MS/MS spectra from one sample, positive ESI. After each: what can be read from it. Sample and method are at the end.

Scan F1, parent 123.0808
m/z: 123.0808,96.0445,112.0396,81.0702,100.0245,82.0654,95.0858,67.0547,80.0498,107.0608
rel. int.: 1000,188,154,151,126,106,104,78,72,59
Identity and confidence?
Fragments: 95.0858 C7H11+, 81.0702 C6H9+, 67.0547 C5H7+. Composition C8H11O+; not identified further. May be an in-source fragment. RT 133 s.

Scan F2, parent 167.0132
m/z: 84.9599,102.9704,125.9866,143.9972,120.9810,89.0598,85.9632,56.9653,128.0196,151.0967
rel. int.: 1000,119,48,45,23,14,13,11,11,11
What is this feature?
Reads as inorganic or metal-containing ion. RT 135 s.

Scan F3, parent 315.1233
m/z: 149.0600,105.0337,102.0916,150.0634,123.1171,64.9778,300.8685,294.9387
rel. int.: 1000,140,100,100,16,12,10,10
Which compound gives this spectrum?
Main product ions: 149.0600 C9H9O2+, 105.0337 C7H5O+. [M+H]+ of C18H18O5; best candidate, uncertain: Diethylene glycol dibenzoate, O=C(OCCOCCOC(=O)c1ccccc1)c1ccccc1. RT 135 s.
Possible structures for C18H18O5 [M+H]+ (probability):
- 68% Diethylene glycol dibenzoate, O=C(OCCOCCOC(=O)c1ccccc1)c1ccccc1
- 32% none of these

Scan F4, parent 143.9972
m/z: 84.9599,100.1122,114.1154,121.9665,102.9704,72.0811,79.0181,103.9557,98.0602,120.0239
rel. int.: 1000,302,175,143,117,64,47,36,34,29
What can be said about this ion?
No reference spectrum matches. No confident formula. RT 136 s.

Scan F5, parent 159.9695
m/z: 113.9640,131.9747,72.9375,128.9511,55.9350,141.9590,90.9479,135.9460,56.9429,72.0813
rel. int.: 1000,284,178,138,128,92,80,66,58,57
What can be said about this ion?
Reads as inorganic or metal-containing ion. RT 136 s.

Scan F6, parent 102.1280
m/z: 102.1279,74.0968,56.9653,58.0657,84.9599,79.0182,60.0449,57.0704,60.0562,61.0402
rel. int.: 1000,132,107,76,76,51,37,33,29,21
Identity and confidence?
Assigned ions: 74.0968 C4H12N+, 58.0657 C3H8N+, 57.0704 C4H9+. [M+H]+ of C6H15N; best candidate, uncertain: Triethylamine, CCN(CC)CC. RT 138 s.

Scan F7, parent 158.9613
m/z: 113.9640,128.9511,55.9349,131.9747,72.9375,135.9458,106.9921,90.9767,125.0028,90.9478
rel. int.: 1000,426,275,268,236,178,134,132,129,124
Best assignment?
Reads as inorganic or metal-containing ion. RT 138 s.

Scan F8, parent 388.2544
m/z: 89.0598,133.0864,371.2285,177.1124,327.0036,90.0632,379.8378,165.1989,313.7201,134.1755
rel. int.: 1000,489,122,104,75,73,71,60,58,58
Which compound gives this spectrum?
[M+NH4]+ of C16H34O9; best candidate, uncertain: Octaethylene glycol, OCCOCCOCCOCCOCCOCCOCCOCCO. A better scan would help confirm this. RT 141 s.
Possible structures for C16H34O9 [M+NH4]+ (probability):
- 61% Octaethylene glycol, OCCOCCOCCOCCOCCOCCOCCOCCO
- 39% none of these

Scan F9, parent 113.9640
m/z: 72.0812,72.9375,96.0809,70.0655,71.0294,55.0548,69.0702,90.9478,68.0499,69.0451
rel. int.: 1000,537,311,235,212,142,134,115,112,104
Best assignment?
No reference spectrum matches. No confident formula. RT 141 s.

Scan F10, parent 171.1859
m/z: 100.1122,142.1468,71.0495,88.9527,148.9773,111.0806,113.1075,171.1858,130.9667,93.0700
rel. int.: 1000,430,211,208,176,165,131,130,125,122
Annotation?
Likely formula C10H22N2 ([M+H]+, ion C10H23N2+). RT 142 s.

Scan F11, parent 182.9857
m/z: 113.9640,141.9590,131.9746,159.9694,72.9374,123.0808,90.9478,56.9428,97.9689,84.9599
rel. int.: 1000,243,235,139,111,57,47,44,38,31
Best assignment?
Reads as inorganic or metal-containing ion. RT 142 s.

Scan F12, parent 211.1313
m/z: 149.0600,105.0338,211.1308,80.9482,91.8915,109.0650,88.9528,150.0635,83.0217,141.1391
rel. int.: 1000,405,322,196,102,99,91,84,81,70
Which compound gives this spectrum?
Likely formula C10H20O3 ([M+Na]+, ion C10H20NaO3+). Some main peaks are unassigned, so the spectrum may be mixed. RT 142 s.

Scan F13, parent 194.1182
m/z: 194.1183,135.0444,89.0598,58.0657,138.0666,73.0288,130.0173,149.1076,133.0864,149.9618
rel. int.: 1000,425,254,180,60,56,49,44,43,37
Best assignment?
Fragment formulas: 135.0444 C8H7O2+, 73.0288 C3H5O2+, 58.0657 C3H8N+. Tentative composition C11H16NO2+. RT 144 s.
Possible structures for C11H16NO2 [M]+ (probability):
- 39% (3-carboxyphenyl)methyl-trimethylazanium, C[N+](C)(C)Cc1cccc(C(=O)O)c1
- 5% (4-carboxyphenyl)methyl-trimethylazanium, C[N+](C)(C)Cc1ccc(C(=O)O)cc1
- 56% none of these

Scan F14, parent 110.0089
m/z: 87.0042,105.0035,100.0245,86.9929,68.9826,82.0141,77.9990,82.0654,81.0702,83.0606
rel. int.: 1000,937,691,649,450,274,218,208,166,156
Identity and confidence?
Likely magnesium adduct ion: MgC3H4NO2+. RT 145 s.

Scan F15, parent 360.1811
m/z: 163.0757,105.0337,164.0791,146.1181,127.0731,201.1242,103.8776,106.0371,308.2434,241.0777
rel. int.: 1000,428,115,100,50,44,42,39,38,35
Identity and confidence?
Composition C20H26NO5+; not identified further. A better scan would help confirm this. RT 147 s.
Possible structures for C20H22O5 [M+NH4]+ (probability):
- 29% Di(propylene glycol) dibenzoate, CC(COCC(C)OC(=O)c1ccccc1)OC(=O)c1ccccc1
- 5% 3-(2-benzoyloxypropoxy)propyl benzoate, CC(COCCCOC(=O)c1ccccc1)OC(=O)c1ccccc1
- 5% 2-(2-benzoyloxypropoxy)propyl benzoate, CC(COC(=O)c1ccccc1)OCC(C)OC(=O)c1ccccc1
- 61% none of these

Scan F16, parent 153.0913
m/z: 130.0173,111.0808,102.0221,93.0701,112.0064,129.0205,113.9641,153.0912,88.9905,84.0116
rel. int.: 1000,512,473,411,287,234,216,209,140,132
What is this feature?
Composition C9H13O2+; not identified further. A better scan would help confirm this. Some main peaks are unassigned, so the spectrum may be mixed. RT 147 s.

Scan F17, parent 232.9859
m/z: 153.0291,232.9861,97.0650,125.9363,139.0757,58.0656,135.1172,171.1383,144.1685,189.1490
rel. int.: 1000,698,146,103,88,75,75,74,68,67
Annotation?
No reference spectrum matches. No confident formula. Mass differences fit SO3 to 153.0291. RT 148 s.

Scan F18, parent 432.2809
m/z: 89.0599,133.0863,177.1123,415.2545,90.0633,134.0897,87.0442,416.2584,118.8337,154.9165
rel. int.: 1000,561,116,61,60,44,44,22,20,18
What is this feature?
Main product ions: 133.0863 C6H13O3+, 89.0599 C4H9O2+. Likely Nonaethylene glycol, OCCOCCOCCOCCOCCOCCOCCOCCOCCO (C18H38O10, [M+NH4]+). Likely class: Organooxygen compounds. RT 149 s.
Possible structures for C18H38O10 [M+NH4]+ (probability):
- 87% Nonaethylene glycol, OCCOCCOCCOCCOCCOCCOCCOCCOCCO
- 13% none of these

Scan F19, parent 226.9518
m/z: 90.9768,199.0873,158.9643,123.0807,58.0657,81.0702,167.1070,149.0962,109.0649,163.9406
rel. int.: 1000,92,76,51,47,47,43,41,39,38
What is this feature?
Reads as inorganic or metal-containing ion. RT 149 s.

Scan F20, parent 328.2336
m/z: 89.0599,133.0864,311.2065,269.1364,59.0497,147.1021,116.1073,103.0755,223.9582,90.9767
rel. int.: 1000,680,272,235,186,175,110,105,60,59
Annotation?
Assigned ions: 311.2065 C14H31O7+, 133.0864 C6H13O3+, 89.0599 C4H9O2+. [M+NH4]+ of C14H30O7; best candidate, uncertain: COCCOCCOCCOCCOCCOCCOC. Likely class: Organooxygen compounds. RT 151 s.
Possible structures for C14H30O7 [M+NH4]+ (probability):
- 57% COCCOCCOCCOCCOCCOCCOC
- 43% none of these

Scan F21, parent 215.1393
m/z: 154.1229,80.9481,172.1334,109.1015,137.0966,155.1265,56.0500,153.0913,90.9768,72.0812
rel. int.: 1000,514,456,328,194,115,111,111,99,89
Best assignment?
Peaks explained: 172.1334 C9H18NO2+, 154.1229 C9H16NO+, 109.1015 C8H13+. [M+H]+ of C10H18N2O3; best candidate, uncertain: Dethiobiotin, CC1NC(=O)NC1CCCCCC(=O)O. RT 154 s.
Possible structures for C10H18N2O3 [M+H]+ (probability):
- 60% Dethiobiotin, CC1NC(=O)NC1CCCCCC(=O)O
- 10% 2-[1-[(carbamoylamino)methyl]cyclohexyl]acetic acid, NC(=O)NCC1(CC(=O)O)CCCCC1
- 30% none of these

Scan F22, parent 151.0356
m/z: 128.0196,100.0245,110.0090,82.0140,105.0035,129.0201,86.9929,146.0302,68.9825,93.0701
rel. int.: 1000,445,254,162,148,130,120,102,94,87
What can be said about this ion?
Likely magnesium adduct ion: MgC5H7N2O2+. RT 155 s.

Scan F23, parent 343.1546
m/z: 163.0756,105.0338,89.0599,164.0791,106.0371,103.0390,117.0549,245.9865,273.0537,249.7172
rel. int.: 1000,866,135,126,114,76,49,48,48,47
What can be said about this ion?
Fragments: 163.0756 C10H11O2+, 105.0338 C7H5O+. [M+H]+ of C20H22O5; best candidate, uncertain: Di(propylene glycol) dibenzoate, CC(COCC(C)OC(=O)c1ccccc1)OC(=O)c1ccccc1. Likely class: Benzene and substituted derivatives. RT 155 s.
Possible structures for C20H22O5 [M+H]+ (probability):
- 59% Di(propylene glycol) dibenzoate, CC(COCC(C)OC(=O)c1ccccc1)OC(=O)c1ccccc1
- 11% 2-(2-benzoyloxypropoxy)propyl benzoate, CC(COC(=O)c1ccccc1)OCC(C)OC(=O)c1ccccc1
- 10% 3-(3-benzoyloxypropoxy)propyl benzoate, O=C(OCCCOCCCOC(=O)c1ccccc1)c1ccccc1
- 9% 2-(1-benzoyloxypropan-2-yloxy)propyl benzoate, CC(COC(=O)c1ccccc1)OC(C)COC(=O)c1ccccc1
- 11% none of these

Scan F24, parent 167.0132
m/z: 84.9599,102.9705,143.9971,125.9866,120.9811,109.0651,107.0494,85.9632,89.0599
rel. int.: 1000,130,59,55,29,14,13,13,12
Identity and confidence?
Reads as inorganic or metal-containing ion. RT 156 s.

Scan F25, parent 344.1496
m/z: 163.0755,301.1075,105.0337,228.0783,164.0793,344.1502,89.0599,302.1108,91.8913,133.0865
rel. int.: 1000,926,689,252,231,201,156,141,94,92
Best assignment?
Peaks explained: 301.1075 C17H17O5+, 163.0755 C10H11O2+, 105.0337 C7H5O+. Tentative composition C19H22NO5+. RT 161 s.

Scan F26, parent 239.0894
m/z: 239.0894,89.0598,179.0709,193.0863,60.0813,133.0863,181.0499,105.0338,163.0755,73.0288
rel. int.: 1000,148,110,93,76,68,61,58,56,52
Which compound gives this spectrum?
[M+Na]+ of C10H16O5; best candidate, uncertain: Lactone G (AA-DEG), O=C1CCCCC(=O)OCCOCCO1. Another ion of the same compound would help confirm this. RT 164 s.

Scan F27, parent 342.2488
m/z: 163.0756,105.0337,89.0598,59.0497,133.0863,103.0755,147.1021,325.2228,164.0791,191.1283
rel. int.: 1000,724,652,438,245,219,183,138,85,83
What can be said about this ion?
Fragment formulas: 163.0756 C10H11O2+, 105.0337 C7H5O+, 89.0598 C4H9O2+. Likely formula C15H32O7 ([M+NH4]+, ion C15H36NO7+). Likely class: Organooxygen compounds. RT 164 s.
Possible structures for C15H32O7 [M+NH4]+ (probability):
- 27% CCOCCOCCOCCOCCOCCOCCOC
- 73% none of these

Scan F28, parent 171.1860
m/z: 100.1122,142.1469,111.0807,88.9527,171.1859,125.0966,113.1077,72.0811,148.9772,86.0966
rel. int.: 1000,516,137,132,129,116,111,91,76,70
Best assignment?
Fragment formulas: 113.1077 C6H13N2+, 100.1122 C6H14N+. Likely formula C10H22N2 ([M+H]+, ion C10H23N2+). RT 165 s.

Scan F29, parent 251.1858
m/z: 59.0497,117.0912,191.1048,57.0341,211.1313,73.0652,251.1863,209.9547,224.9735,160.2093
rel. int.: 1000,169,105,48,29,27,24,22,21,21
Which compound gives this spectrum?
Peaks explained: 117.0912 C6H13O2+, 59.0497 C3H7O+, 57.0341 C3H5O+. [M+H]+ of C12H26O5; best candidate, uncertain: Tetrapropylene glycol, CC(O)COC(C)COC(C)COC(C)CO. Likely class: Organooxygen compounds. RT 166 s.
Possible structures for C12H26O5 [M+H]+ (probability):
- 52% Tetrapropylene glycol, CC(O)COC(C)COC(C)COC(C)CO
- 5% CC(O)COC(C)COCC(C)OCC(C)O
- 5% 1-[2-[2-(2-hydroxypropoxy)propoxy]propoxy]propan-2-ol, CC(O)COCC(C)OCC(C)OCC(C)O
- 5% CC(O)COCC(C)OC(C)COCC(C)O
- 33% none of these

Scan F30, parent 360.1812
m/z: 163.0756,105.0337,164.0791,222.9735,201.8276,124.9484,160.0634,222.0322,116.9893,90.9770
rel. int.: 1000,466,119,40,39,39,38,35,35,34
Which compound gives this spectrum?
Tentative composition C20H26NO5+. A better scan would help confirm this. RT 167 s.

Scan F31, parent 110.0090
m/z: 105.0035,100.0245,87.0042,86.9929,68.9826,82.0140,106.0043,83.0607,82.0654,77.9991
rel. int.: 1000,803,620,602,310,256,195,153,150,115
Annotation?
Likely magnesium adduct ion: MgC3H4NO2+. RT 167 s.

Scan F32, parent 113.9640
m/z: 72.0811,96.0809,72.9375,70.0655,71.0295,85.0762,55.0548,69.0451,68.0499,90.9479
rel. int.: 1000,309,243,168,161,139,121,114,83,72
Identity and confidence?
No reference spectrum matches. No confident formula. RT 168 s.

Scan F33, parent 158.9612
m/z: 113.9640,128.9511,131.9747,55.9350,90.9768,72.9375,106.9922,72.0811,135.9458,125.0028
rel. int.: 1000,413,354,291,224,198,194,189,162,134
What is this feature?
Reads as inorganic or metal-containing ion. RT 172 s.

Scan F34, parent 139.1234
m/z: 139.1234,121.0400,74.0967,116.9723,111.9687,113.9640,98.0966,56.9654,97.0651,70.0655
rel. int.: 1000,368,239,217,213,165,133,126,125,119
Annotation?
Tentative composition C8H15N2+. This spectrum alone may not be enough to confirm it. RT 173 s.

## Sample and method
Species: Homo sapiens
Mass spectrometer: Q Exactive
Material: serum
Project: U19 T1000 Serum Untargeted Metabolomics
Keywords: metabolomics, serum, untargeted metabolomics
